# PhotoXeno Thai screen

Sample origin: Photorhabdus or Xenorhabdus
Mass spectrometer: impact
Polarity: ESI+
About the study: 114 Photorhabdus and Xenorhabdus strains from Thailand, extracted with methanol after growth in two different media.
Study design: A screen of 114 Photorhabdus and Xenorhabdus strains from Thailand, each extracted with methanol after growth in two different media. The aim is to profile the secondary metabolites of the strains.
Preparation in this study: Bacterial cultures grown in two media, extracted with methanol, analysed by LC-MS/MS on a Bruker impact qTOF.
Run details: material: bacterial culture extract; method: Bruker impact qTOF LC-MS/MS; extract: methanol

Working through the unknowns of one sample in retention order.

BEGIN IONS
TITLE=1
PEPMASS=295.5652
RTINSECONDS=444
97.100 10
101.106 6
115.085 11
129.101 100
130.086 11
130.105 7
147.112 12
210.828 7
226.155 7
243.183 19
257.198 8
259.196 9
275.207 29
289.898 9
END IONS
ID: Not annotated.

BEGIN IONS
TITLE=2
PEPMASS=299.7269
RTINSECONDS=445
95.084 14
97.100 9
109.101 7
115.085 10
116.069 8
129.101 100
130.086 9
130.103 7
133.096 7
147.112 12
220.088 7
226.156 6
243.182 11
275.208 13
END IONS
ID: Low-mass fragments fit 97.100 C7H13+.

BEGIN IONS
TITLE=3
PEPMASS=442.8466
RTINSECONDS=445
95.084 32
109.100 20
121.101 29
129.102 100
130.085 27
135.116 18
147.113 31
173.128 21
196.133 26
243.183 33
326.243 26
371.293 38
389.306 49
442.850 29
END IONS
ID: No annotation.
